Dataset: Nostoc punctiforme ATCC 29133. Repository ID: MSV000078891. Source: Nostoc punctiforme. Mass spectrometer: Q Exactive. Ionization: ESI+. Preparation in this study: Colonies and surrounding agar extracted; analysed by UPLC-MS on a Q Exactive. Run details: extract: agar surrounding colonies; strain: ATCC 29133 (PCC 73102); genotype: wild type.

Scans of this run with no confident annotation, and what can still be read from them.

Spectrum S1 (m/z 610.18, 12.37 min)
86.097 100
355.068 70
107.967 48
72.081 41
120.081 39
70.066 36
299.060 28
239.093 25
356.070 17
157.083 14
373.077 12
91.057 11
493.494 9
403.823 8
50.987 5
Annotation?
Small ions: 120.081 C8H10N+, 86.097 C5H12N+, 72.081 C4H10N+, 70.066 C4H8N+. Often a marker: 120.081 (phenylalanine immonium), 86.097 (leucine or isoleucine immonium), 70.066 (proline immonium); isomers are possible. No formula scored well. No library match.

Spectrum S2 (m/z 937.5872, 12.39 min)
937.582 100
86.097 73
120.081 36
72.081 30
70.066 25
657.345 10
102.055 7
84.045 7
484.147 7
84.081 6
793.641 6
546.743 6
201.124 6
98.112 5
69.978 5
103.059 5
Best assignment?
Small ions: 120.081 C8H10N+, 102.055 C4H8NO2+, 86.097 C5H12N+, 84.081 C5H10N+, 84.045 C4H6NO+, 72.081 C4H10N+, 70.066 C4H8N+. Often a marker: 120.081 (phenylalanine immonium), 86.097 (leucine or isoleucine immonium), 70.066 (proline immonium); isomers are possible. No formula scored well. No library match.

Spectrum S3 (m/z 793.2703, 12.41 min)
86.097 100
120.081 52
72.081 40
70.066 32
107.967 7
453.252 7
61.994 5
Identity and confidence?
Small ions: 120.081 C8H10N+, 86.097 C5H12N+, 72.081 C4H10N+, 70.066 C4H8N+. Often a marker: 120.081 (phenylalanine immonium), 86.097 (leucine or isoleucine immonium), 70.066 (proline immonium); isomers are possible. No formula scored well. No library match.

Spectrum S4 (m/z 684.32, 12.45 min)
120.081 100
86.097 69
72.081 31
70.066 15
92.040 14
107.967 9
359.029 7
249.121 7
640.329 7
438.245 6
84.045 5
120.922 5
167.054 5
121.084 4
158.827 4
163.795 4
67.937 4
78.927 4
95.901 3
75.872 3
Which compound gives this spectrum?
Small ions: 120.081 C8H10N+, 86.097 C5H12N+, 72.081 C4H10N+, 70.066 C4H8N+. Often a marker: 120.081 (phenylalanine immonium), 86.097 (leucine or isoleucine immonium); isomers are possible. No formula scored well. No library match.

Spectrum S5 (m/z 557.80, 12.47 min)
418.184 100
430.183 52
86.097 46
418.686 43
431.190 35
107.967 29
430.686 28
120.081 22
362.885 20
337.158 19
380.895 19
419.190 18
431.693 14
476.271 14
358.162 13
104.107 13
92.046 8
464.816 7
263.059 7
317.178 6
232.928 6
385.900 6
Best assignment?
Small ions: 120.081 C8H10N+, 104.107 C5H14NO+, 86.097 C5H12N+. Often a marker: 120.081 (phenylalanine immonium), 86.097 (leucine or isoleucine immonium); isomers are possible. No formula scored well. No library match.

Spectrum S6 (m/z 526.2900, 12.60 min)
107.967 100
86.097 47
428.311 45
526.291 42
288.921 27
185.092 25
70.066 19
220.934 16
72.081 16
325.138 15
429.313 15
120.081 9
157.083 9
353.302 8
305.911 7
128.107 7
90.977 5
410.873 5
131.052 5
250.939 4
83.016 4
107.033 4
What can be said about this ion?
Small ions: 120.081 C8H10N+, 86.097 C5H12N+, 72.081 C4H10N+, 70.066 C4H8N+. Often a marker: 86.097 (leucine or isoleucine immonium), 70.066 (proline immonium); isomers are possible. No formula scored well. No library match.

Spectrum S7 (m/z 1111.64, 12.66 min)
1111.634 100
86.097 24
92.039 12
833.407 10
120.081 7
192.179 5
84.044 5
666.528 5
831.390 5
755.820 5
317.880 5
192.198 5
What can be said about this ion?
Small ions: 120.081 C8H10N+, 86.097 C5H12N+, 84.044 C4H6NO+. Often a marker: 120.081 (phenylalanine immonium), 86.097 (leucine or isoleucine immonium), 84.044 (glutamate or glutamine fragment); isomers are possible. No formula scored well. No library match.

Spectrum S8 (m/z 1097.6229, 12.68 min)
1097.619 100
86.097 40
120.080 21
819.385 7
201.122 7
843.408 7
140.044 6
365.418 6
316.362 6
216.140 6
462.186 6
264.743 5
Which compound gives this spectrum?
Small ions: 120.080 C8H10N+, 86.097 C5H12N+. Often a marker: 120.080 (phenylalanine immonium), 86.097 (leucine or isoleucine immonium); isomers are possible. No formula scored well. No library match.

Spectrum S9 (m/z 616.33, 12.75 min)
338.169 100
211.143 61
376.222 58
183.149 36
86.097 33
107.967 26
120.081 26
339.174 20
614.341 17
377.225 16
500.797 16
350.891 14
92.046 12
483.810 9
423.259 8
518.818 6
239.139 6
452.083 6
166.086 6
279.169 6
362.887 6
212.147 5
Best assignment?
Small ions: 120.081 C8H10N+, 86.097 C5H12N+. Often a marker: 120.081 (phenylalanine immonium), 86.097 (leucine or isoleucine immonium); isomers are possible. No formula scored well. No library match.

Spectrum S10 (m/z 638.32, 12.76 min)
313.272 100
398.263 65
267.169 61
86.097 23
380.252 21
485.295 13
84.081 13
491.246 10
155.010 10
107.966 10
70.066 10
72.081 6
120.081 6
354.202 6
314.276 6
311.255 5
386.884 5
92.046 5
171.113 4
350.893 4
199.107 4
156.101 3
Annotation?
Small ions: 120.081 C8H10N+, 86.097 C5H12N+, 84.081 C5H10N+, 72.081 C4H10N+, 70.066 C4H8N+. Often a marker: 86.097 (leucine or isoleucine immonium); isomers are possible. No formula scored well. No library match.

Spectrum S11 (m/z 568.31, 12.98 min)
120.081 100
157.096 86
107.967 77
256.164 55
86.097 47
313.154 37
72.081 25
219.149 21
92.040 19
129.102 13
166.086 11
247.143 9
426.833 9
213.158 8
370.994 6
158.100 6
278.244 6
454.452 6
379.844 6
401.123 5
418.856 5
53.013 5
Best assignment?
Small ions: 120.081 C8H10N+, 86.097 C5H12N+, 72.081 C4H10N+. Often a marker: 120.081 (phenylalanine immonium), 86.097 (leucine or isoleucine immonium); isomers are possible. No formula scored well. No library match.

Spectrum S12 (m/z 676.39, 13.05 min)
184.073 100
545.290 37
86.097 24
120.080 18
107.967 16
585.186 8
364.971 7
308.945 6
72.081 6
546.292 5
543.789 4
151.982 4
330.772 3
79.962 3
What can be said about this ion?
Small ions: 120.080 C8H10N+, 86.097 C5H12N+, 72.081 C4H10N+. Often a marker: 120.080 (phenylalanine immonium); isomers are possible. No formula scored well. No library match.

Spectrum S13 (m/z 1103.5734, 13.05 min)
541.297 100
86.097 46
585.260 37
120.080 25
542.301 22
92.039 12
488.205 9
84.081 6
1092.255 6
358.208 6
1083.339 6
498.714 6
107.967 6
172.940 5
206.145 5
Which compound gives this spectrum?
Small ions: 120.080 C8H10N+, 86.097 C5H12N+, 84.081 C5H10N+. Often a marker: 120.080 (phenylalanine immonium), 86.097 (leucine or isoleucine immonium); isomers are possible. No formula scored well. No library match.

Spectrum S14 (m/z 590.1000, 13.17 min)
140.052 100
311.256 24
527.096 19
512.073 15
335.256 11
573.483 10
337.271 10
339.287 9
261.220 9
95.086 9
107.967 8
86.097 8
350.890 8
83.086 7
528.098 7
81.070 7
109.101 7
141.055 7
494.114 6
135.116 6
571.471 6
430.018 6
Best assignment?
Small ions: 109.101 C8H13+, 95.086 C7H11+, 86.097 C5H12N+, 83.086 C6H11+, 81.070 C6H9+. No formula scored well. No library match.

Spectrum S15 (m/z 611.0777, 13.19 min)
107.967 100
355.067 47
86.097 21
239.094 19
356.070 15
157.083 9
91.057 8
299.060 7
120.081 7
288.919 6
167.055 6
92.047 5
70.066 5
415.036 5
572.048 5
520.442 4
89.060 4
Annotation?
Small ions: 120.081 C8H10N+, 86.097 C5H12N+. Often a marker: 86.097 (leucine or isoleucine immonium); isomers are possible. No formula scored well. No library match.

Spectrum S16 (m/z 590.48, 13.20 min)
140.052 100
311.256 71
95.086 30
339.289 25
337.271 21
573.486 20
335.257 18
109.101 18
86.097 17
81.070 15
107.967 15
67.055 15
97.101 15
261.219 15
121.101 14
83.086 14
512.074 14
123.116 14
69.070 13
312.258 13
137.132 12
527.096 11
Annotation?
Small ions: 137.132 C10H17+, 109.101 C8H13+, 97.101 C7H13+, 95.086 C7H11+, 86.097 C5H12N+, 83.086 C6H11+, 81.070 C6H9+, 69.070 C5H9+, 67.055 C5H7+. Often a marker: 86.097 (leucine or isoleucine immonium); isomers are possible. No formula scored well. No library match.

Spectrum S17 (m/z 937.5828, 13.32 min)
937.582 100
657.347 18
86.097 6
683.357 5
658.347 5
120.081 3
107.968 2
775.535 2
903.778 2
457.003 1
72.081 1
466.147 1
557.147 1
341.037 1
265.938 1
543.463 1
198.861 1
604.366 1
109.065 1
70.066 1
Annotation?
Small ions: 120.081 C8H10N+, 86.097 C5H12N+, 72.081 C4H10N+, 70.066 C4H8N+. Often a marker: 120.081 (phenylalanine immonium), 86.097 (leucine or isoleucine immonium); isomers are possible. No formula scored well. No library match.

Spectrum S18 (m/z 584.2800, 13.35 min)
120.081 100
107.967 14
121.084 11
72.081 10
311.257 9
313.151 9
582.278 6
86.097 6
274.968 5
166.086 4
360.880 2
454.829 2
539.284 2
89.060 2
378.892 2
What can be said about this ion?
Small ions: 120.081 C8H10N+, 86.097 C5H12N+, 72.081 C4H10N+. Often a marker: 120.081 (phenylalanine immonium); isomers are possible. No formula scored well. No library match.

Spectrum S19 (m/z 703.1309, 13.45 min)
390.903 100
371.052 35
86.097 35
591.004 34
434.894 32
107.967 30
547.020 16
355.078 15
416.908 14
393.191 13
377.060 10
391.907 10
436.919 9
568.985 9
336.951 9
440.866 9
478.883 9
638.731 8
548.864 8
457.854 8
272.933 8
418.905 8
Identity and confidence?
Small ions: 86.097 C5H12N+. Often a marker: 86.097 (leucine or isoleucine immonium); isomers are possible. No formula scored well. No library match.

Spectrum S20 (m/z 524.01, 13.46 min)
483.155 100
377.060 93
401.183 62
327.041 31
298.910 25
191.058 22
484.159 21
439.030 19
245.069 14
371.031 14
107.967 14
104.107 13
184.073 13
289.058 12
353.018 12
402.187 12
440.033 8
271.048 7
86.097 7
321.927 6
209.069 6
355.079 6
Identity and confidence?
Small ions: 104.107 C5H14NO+, 86.097 C5H12N+. No formula scored well. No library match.

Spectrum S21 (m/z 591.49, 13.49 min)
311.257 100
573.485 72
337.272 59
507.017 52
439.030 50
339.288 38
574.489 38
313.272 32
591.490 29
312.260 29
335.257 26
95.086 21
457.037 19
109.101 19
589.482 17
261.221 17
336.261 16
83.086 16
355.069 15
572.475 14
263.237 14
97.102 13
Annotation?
Small ions: 109.101 C8H13+, 97.102 C7H13+, 95.086 C7H11+, 83.086 C6H11+. No formula scored well. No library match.

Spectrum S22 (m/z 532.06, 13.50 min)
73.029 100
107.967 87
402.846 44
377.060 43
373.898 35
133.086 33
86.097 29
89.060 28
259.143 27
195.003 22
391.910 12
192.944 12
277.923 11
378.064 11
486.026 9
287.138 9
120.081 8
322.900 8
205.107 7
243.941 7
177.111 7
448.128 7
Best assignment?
Small ions: 120.081 C8H10N+, 89.060 C4H9O2+, 86.097 C5H12N+, 73.029 C3H5O2+. Often a marker: 89.060 (polyethylene glycol unit), 86.097 (leucine or isoleucine immonium); isomers are possible. No formula scored well. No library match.
